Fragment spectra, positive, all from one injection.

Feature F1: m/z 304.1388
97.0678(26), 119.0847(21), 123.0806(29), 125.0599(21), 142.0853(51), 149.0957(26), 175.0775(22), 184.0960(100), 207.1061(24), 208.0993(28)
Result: Tentative composition C13H22NO7+. Retention 87 s.

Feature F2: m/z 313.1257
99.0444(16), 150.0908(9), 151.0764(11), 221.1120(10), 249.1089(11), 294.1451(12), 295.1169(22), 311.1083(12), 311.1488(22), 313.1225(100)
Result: Mass differences fit CH2O2 + H2O to 249.1089. Fragments with one fitting formula: 99.0444 C5H7O2+. Formula: undetermined. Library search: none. Retention 88 s.

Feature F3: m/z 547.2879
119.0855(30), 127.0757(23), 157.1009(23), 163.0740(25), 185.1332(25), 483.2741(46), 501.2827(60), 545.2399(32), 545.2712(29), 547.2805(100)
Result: Mass differences fit CH2O2 to 501.2827, CH2O2 + H2O to 483.2741. Fragments with one fitting formula: 157.1009 C12H13+, 127.0757 C7H11O2+, 119.0855 C9H11+. Formula: undetermined. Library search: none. Retention 241 s.

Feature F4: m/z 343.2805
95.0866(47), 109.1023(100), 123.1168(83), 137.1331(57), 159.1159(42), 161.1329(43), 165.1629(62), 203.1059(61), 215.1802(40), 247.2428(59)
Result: Fragments with one fitting formula: 137.1331 C10H17+, 123.1168 C9H15+. Formula: undetermined. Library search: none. Retention 272 s.

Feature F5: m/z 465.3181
107.0862(33) <C8H11+>, 109.1005(54) <C8H13+>, 133.1008(100), 159.1160(35) <C12H15+>, 161.1325(40) <C12H17+>, 173.1333(47), 187.1508(41), 201.1246(34), 215.1441(54), 273.2585(49) <C20H33+>
Result: Tentative composition C27H45O6+. Another ion of the same compound would help confirm this. Estimated probability 0.63. Retention 310 s.

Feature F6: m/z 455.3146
95.0871(59), 119.0856(65) <C9H11+>, 133.1006(91), 135.0420(59), 135.1169(100), 145.1016(69), 147.1166(52) <C11H15+>, 161.1343(56), 175.1480(54) <C13H19+>, 189.1638(53) <C14H21+>
Result: Tentative composition C29H43O4+. Estimated probability 0.63. Retention 328 s.

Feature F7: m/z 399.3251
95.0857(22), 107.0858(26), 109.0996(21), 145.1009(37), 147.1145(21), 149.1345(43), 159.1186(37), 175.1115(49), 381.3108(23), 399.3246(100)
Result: The ion is C27H43O2+. Retention 340 s.

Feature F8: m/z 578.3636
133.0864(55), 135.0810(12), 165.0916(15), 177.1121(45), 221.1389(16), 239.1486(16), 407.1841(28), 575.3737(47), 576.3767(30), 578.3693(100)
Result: Fragments with one fitting formula: 165.0916 C10H13O2+, 135.0810 C9H11O+. Formula: undetermined. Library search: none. Retention 378 s.

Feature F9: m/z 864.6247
133.0859(100), 175.0961(11) <C8H15O4+>, 177.1117(81) <C8H17O4+>, 178.1139(7), 219.1217(8) <C10H19O5+>, 221.1378(25) <C10H21O5+>, 265.1619(12), 679.4135(36) <C30H63O16+>, 680.4127(10), 864.6208(30) <C42H90NO16+ precursor>
Result: Ion C42H90NO16+, likely [M+NH4]+ of C42H86O16; structure open. Estimated probability 0.78. Retention 381 s.
Chance of each structure for C42H86O16 [M+NH4]+: CCCCCCCCCCCCOCCOCCOCCOCCOCCOCCOCCOCCOCCOCCOCCOCCOCCOCCOCCO: 50%; not listed: 50%

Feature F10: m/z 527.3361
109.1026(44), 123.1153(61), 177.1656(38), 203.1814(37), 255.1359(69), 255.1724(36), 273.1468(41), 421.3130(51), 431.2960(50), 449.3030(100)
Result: Formula: undetermined. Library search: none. Retention 428 s.

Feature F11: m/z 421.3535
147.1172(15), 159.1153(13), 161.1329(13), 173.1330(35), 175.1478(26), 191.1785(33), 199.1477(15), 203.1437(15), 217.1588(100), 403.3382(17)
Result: Fragments with one fitting formula: 173.1330 C13H17+, 161.1329 C12H17+, 147.1172 C11H15+. Ranked ion formulas (unconfirmed): C24H45N4O2+, score 0.31. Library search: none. Retention 517 s.

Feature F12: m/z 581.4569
95.0867(7), 149.0993(7), 151.1115(11) <C10H15O+>, 161.1351(7), 217.1534(6), 280.2634(6), 282.2757(17), 324.2937(9), 437.3395(100) <C30H45O2+>, 438.3427(27)
Result: Tentative composition C38H61O4+. Estimated probability 0.84. Retention 558 s.

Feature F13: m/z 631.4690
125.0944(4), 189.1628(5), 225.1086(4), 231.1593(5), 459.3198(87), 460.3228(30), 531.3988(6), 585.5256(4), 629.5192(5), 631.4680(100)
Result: Tentative composition C40H64NaO4+. This scan alone may not settle the call. Retention 584 s.

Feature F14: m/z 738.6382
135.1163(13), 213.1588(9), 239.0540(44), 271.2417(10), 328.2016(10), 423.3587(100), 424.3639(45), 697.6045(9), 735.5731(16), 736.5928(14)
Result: Tentative composition C48H84NO4+. Another ion of the same compound would help confirm this. Retention 653 s.

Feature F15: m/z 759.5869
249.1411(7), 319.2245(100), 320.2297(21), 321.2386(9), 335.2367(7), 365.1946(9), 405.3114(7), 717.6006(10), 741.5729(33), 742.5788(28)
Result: Ranked ion formulas (unconfirmed): C43H80N2NaO7+, score 0.46. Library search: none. Retention 683 s.

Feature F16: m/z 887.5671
531.2402(15) <C33H31N4O3+>, 549.2485(10) <C33H33N4O4+>, 559.2349(14) <C34H31N4O4+>, 591.2605(100) <C35H35N4O5+>, 592.2629(37), 593.2653(9), 608.2637(17) <C35H36N4O6+•>, 609.2711(50) <C35H37N4O6+>, 610.2726(19), 887.5657(12) <C55H75N4O6+ precursor>
Result: Tentative composition C55H75N4O6+. The call may need more than this one scan. Estimated probability 0.70. Retention 728 s.
Chance of each structure for C55H74N4O6 [M+H]+: Bacteriochlorophyll B, CC=C1c2cc3[nH]c4c(c3C)C(=O)C(C(=O)OC)c4c3nc(cc4[nH]c(cc(n2)C1C)c(C(C)=O)c4C)C(C)C3CCC(=O)OCC=C(C)CCCC(C)CCCC(C)CCCC(C)C: 12%; C=Cc1c2[nH]c(c1C)C=C1NC(=C3c4[nH]c(c(C)c4C(=O)C3C(=O)OC)C=c3[nH]c(c(C=O)c3CC)=C2)C(CCC(=O)OCC=C(C)CCCC(C)CCCC(C)CCCC(C)C)C1C: 4%; not listed: 84%

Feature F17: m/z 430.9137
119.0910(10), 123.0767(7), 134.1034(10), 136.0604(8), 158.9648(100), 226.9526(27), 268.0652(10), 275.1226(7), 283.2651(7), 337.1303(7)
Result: Probably not a sample metabolite as such: salt cluster ion, C6O6F9Na4+. Estimated probability 0.91. Retention 737 s.

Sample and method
Organism or sample type: Atta texana
MS platform: maXis
Run details: material: fungus garden; setting: fungus garden layer D; extract: dichloromethane-methanol (2:1); method: C18 reversed phase LC, maXis Q-TOF, ESI positive
Title: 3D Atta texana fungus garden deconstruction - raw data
